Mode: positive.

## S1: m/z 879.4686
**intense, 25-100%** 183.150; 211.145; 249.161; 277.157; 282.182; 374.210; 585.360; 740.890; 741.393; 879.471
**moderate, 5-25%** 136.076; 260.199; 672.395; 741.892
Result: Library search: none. No formula scored well. RT 4.2 min.

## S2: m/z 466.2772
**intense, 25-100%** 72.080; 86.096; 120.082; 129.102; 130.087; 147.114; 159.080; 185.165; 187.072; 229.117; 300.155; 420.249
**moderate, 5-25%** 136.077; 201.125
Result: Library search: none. No formula scored well. Small ions: 120.082 C8H10N+, 86.096 C5H12N+, 72.080 C4H10N+. Possible markers: 120.082 (phenylalanine immonium), 86.096 (leucine or isoleucine immonium). RT 4.0 min.

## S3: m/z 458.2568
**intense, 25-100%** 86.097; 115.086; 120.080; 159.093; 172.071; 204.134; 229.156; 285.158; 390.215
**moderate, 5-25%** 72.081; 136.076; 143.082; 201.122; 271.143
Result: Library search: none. No formula scored well. Small ions: 115.086 C5H11N2O+, 86.097 C5H12N+, 72.081 C4H10N+. Possible markers: 86.097 (leucine or isoleucine immonium). RT 4.0 min.

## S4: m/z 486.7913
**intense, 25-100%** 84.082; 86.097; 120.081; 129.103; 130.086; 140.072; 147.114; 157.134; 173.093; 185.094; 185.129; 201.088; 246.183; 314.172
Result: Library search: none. No formula scored well. Small ions: 140.072 C7H10NO2+, 86.097 C5H12N+, 84.082 C5H10N+. Possible markers: 86.097 (leucine or isoleucine immonium), 84.082 (lysine or pipecolate immonium). RT 4.1 min.

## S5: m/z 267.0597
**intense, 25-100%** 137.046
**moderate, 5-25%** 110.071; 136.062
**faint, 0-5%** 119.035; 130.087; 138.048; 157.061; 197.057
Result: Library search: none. Tentative formulas, best first: C11H11N2O6+ (score 0.27, explains 93%). RT 0.7 min.

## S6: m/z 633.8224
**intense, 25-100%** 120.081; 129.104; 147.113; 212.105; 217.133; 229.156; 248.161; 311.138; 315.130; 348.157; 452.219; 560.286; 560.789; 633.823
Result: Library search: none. No formula scored well. Small ions: 120.081 C8H10N+. Possible markers: 120.081 (phenylalanine immonium). RT 4.2 min.

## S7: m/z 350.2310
**intense, 25-100%** 72.082 [C4H10N+]; 86.097 [C5H12N+]; 143.118 [C7H15N2O+]; 157.135 [C8H17N2O+]; 158.093 [C6H12N3O2+]; 171.113 [C8H15N2O2+]; 175.119; 257.160
**moderate, 5-25%** 110.071 [C5H8N3+]; 120.080 [C8H10N+]; 129.102 [C6H13N2O+]; 142.098 [C6H12N3O+]; 173.129 [C8H17N2O2+]; 242.148
Result: Tentative composition C15H32N3O6+. Another ion of the same compound would help confirm this. Confidence 0.50. RT 3.7 min.

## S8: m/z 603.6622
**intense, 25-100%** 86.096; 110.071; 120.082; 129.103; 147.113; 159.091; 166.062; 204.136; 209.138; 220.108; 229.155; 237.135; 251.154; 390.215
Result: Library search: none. No formula scored well. Small ions: 120.082 C8H10N+, 86.096 C5H12N+. Possible markers: 120.082 (phenylalanine immonium), 86.096 (leucine or isoleucine immonium). RT 4.2 min.

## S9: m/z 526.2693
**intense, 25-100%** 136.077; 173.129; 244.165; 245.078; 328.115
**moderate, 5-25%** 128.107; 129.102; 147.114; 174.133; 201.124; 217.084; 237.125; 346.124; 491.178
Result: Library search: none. No formula scored well. RT 3.6 min.

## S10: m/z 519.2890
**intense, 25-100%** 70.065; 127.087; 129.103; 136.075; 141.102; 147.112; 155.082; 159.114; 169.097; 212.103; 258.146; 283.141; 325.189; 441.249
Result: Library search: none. No formula scored well. Small ions: 147.112 C6H15N2O2+, 70.065 C4H8N+. Possible markers: 70.065 (proline immonium). RT 3.5 min.

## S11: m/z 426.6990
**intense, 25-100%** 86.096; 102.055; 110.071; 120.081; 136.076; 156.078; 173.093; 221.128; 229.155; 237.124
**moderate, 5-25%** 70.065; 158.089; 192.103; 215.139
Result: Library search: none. No formula scored well. Small ions: 102.055 C4H8NO2+, 86.096 C5H12N+, 70.065 C4H8N+. Possible markers: 86.096 (leucine or isoleucine immonium), 70.065 (proline immonium). RT 3.9 min.

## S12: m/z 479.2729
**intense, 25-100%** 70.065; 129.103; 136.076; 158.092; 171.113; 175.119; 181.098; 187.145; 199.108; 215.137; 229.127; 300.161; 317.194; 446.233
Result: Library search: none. No formula scored well. Small ions: 70.065 C4H8N+. Possible markers: 70.065 (proline immonium). RT 3.7 min.

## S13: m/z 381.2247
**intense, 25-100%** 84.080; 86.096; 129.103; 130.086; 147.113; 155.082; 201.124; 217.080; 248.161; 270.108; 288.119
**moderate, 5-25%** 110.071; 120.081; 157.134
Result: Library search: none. No formula scored well. Small ions: 86.096 C5H12N+, 84.080 C5H10N+. Possible markers: 86.096 (leucine or isoleucine immonium), 84.080 (lysine or pipecolate immonium). RT 3.5 min.

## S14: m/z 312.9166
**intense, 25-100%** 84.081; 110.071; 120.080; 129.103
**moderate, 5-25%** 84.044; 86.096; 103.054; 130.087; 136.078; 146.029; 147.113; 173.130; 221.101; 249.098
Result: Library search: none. No formula scored well. Small ions: 86.096 C5H12N+, 84.081 C5H10N+. Possible markers: 86.096 (leucine or isoleucine immonium), 84.081 (lysine or pipecolate immonium). RT 3.6 min.

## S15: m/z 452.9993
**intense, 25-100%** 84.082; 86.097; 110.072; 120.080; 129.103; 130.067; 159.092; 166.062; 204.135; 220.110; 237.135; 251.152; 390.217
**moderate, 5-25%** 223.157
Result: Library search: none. No formula scored well. Small ions: 86.097 C5H12N+, 84.082 C5H10N+. Possible markers: 86.097 (leucine or isoleucine immonium), 84.082 (lysine or pipecolate immonium). RT 4.2 min.

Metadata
Source: Rattus norvegicus
Acquired on: impact
Sample: material: cecal content; method: C18 reversed-phase UHPLC, positive mode, Bruker maXis Impact
